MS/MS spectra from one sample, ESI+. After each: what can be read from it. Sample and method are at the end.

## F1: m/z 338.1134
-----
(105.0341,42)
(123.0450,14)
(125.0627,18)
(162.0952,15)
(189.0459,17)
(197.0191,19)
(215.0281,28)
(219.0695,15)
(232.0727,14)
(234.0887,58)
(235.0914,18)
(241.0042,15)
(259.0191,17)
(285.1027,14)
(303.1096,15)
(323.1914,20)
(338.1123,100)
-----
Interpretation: Tentative formulas, best first: C16H18F2N3OS+ (score 0.88, explains 77%). The first would be C16H17F2N3OS as [M+H]+. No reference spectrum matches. RT 191 s.

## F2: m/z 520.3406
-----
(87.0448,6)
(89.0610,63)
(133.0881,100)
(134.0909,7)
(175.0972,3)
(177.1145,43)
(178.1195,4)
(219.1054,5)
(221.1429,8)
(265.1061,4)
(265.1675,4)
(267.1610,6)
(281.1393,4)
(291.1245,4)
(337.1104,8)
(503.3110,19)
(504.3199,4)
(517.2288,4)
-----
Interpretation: Neutral losses: NH3 to 503.3110. Likely undecaethylene glycol, OCCOCCOCCOCCOCCOCCOCCOCCOCCOCCOCCO (C22H46O12, [M+NH4]+). RT 192 s.
Structure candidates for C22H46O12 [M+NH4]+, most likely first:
  undecaethylene glycol, OCCOCCOCCOCCOCCOCCOCCOCCOCCOCCOCCO 83%
  not listed 17%

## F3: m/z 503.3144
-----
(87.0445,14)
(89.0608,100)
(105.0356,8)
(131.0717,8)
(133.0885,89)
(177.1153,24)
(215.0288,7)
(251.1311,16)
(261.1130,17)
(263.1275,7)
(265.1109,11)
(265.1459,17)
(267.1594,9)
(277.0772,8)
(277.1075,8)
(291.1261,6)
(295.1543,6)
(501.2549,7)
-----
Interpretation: By mass alone: 89.0608 C4H9O2+, 87.0445 C4H7O2+. Possible markers: 89.0608 (polyethylene glycol unit). Formula: undetermined. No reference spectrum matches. RT 193 s.

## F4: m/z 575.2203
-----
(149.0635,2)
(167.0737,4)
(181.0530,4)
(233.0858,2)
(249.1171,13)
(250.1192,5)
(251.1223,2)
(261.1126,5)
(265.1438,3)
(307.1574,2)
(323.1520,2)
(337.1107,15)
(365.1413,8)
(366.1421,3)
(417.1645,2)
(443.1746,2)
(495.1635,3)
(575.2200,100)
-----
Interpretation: Neutral losses: C5H8O4 to 443.1746. Ion formula probably C31H36NaO9+. This scan alone may not settle the call. RT 197 s.

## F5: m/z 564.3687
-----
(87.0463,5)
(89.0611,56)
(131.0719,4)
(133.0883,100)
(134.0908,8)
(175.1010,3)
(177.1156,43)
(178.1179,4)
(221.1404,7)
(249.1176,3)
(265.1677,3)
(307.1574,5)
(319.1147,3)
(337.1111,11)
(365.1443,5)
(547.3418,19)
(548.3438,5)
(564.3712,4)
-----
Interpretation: Neutral losses: NH3 to 547.3418. By mass alone: 89.0611 C4H9O2+, 87.0463 C4H7O2+. Possible markers: 89.0611 (polyethylene glycol unit). Formula: undetermined. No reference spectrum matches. RT 198 s.

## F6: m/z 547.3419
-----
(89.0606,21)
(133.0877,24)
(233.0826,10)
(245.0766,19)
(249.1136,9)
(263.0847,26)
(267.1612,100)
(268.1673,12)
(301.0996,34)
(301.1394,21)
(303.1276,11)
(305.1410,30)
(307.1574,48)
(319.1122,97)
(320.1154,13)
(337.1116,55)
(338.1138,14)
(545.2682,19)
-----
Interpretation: By mass alone: 89.0606 C4H9O2+. Possible markers: 89.0606 (polyethylene glycol unit). Tentative formulas, best first: C27H51N2O7S+ (score 0.14, explains 96%). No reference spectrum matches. RT 200 s.

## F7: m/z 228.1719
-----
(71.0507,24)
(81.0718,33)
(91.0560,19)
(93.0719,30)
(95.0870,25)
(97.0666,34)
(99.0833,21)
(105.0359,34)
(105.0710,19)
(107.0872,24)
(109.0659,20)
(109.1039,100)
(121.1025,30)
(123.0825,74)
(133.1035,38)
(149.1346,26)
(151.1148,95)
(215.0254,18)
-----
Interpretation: By mass alone: 123.0825 C8H11O+, 93.0719 C7H9+, 81.0718 C6H9+. Formula: undetermined. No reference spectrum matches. RT 201 s.

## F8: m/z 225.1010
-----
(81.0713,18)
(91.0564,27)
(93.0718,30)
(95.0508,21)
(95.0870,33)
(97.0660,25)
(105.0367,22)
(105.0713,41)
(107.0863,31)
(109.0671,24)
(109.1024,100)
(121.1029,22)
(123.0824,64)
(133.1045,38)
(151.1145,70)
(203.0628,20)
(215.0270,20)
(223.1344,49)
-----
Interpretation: By mass alone: 109.1024 C8H13+, 95.0870 C7H11+, 93.0718 C7H9+. Formula: undetermined. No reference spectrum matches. RT 202 s.

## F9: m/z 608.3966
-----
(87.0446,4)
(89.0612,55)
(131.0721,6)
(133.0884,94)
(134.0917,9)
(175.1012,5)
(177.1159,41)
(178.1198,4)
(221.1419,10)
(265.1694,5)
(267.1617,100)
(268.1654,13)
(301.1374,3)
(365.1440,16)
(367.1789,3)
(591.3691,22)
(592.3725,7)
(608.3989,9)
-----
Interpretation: Neutral losses: NH3 to 591.3691. By mass alone: 89.0612 C4H9O2+. Possible markers: 89.0612 (polyethylene glycol unit). Formula: undetermined. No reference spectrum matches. RT 203 s.

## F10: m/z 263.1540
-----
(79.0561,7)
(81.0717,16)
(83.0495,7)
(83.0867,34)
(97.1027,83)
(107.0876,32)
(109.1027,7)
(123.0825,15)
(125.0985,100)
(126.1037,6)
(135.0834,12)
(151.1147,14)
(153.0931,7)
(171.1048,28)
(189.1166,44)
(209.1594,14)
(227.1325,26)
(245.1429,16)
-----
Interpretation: Neutral losses: H2O to 245.1429, 2 H2O to 227.1325. By mass alone: 107.0876 C8H11+, 97.1027 C7H13+, 83.0867 C6H11+. Formula: undetermined. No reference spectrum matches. RT 206 s.

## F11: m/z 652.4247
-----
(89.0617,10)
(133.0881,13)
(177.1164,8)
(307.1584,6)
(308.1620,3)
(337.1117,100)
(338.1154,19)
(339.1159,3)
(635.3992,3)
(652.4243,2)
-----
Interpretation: By mass alone: 89.0617 C4H9O2+. Tentative formulas, best first: C39H58NO7+ (score 0.25, explains 95%). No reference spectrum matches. RT 209 s.

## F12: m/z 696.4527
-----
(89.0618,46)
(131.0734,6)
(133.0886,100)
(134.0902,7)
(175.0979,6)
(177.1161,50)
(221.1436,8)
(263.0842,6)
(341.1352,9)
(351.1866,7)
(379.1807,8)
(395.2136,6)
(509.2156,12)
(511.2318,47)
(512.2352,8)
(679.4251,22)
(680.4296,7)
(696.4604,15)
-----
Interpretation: Neutral losses: NH3 to 679.4251. By mass alone: 89.0618 C4H9O2+. Possible markers: 89.0618 (polyethylene glycol unit). Tentative formulas, best first: C34H66NO13+ (score 0.40, explains 89%). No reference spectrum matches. RT 213 s.

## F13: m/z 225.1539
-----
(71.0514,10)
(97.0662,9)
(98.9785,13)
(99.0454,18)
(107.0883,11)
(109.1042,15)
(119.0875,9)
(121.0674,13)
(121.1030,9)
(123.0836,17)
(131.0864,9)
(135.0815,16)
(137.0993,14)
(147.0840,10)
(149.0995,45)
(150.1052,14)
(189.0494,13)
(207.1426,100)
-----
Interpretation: Neutral losses: H2O to 207.1426. Formula: undetermined. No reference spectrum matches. RT 214 s.

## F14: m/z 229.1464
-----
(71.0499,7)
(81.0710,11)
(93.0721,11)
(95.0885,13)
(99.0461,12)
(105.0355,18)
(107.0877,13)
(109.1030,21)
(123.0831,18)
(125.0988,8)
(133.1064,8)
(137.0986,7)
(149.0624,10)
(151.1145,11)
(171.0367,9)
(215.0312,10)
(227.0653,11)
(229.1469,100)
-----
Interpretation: Ion formula probably C12H21O4+. This scan alone may not settle the call. RT 216 s.

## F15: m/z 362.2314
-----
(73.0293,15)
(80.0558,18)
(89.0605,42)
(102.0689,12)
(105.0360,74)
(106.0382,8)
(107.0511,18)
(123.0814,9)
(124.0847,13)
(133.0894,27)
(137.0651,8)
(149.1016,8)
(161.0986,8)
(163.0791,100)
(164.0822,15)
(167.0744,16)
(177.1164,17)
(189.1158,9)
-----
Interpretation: By mass alone: 89.0605 C4H9O2+, 73.0293 C3H5O2+. Possible markers: 89.0605 (polyethylene glycol unit). Formula: undetermined. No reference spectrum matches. RT 216 s.

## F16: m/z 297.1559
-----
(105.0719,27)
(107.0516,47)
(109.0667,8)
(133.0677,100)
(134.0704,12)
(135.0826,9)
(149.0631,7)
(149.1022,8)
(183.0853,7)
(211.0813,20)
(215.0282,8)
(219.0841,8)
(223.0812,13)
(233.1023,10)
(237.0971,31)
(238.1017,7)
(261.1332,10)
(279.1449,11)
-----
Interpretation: Neutral losses: H2O to 279.1449. By mass alone: 109.0667 C7H9O+. Formula: undetermined. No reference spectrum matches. RT 220 s.

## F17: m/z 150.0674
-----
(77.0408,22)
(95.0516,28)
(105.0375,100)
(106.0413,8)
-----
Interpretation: Ion C7H8N3O+, likely [M+H]+ of C7H7N3O; structure open. Much of the strong signal is not assigned to this ion. RT 222 s.

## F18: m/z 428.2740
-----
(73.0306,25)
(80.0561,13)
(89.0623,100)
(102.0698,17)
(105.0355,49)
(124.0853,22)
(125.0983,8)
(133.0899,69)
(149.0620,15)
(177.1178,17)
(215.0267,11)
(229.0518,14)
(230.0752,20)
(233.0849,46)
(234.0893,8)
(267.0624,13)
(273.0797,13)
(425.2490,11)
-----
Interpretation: By mass alone: 125.0983 C8H13O+, 73.0306 C3H5O2+. Formula: undetermined. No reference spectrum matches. RT 226 s.

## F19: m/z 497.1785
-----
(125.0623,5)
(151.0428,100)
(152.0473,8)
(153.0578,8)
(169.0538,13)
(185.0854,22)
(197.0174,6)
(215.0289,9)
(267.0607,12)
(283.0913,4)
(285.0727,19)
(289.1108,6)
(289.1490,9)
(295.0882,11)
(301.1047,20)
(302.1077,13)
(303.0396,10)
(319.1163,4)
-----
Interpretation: Tentative formulas, best first: C22H29N2O11+ (score 0.10, explains 94%). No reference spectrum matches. RT 228 s.

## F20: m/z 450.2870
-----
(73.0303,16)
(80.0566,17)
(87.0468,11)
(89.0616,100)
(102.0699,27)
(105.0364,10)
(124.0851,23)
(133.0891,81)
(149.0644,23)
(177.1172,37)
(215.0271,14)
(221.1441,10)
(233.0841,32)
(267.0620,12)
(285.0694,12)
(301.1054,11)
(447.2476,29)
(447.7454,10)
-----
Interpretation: By mass alone: 89.0616 C4H9O2+, 73.0303 C3H5O2+. Possible markers: 89.0616 (polyethylene glycol unit). Formula: undetermined. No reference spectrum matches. RT 229 s.

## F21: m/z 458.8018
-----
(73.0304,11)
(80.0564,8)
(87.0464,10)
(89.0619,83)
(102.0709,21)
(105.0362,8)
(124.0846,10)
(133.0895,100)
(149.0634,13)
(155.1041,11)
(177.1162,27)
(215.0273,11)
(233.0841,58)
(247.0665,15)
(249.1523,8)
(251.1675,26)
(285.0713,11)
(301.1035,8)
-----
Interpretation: By mass alone: 89.0619 C4H9O2+, 73.0304 C3H5O2+. Possible markers: 89.0619 (polyethylene glycol unit). Formula: undetermined. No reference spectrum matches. RT 229 s.

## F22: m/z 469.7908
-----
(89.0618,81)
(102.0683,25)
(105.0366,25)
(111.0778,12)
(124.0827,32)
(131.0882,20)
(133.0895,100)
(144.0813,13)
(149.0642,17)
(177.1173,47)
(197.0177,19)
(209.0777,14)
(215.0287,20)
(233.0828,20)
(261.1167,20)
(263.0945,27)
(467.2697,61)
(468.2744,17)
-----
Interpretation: By mass alone: 89.0618 C4H9O2+. Possible markers: 89.0618 (polyethylene glycol unit). Formula: undetermined. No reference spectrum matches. RT 231 s.

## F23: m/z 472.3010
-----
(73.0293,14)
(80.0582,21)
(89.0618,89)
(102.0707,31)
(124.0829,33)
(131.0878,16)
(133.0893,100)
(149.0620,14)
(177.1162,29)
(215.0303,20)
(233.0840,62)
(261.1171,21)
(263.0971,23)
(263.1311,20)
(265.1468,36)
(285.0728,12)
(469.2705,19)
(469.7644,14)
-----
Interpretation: By mass alone: 89.0618 C4H9O2+, 73.0293 C3H5O2+. Possible markers: 89.0618 (polyethylene glycol unit). Formula: undetermined. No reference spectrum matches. RT 232 s.

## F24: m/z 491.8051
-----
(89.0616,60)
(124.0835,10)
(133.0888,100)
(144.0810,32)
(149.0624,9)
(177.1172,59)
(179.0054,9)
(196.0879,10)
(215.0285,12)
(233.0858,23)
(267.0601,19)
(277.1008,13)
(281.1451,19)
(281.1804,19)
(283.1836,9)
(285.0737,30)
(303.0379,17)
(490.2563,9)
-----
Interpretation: By mass alone: 89.0616 C4H9O2+. Possible markers: 89.0616 (polyethylene glycol unit). Formula: undetermined. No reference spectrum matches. RT 232 s.

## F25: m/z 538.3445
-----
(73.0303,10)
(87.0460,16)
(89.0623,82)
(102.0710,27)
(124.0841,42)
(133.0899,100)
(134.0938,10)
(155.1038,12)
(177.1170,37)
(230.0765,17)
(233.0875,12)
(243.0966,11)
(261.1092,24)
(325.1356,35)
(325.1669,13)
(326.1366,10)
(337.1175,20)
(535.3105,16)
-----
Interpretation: By mass alone: 87.0460 C4H7O2+, 73.0303 C3H5O2+. Formula: undetermined. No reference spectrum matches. RT 240 s.

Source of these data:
Organism or sample type: Homo sapiens
Acquired on: maXis
Preparation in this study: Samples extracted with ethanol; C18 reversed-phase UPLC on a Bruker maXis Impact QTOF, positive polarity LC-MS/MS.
This injection: material: oral cavity swab; method: C18 RP-UPLC maXis Impact positive mode; clinical group: healthy late preterm infant
Tags: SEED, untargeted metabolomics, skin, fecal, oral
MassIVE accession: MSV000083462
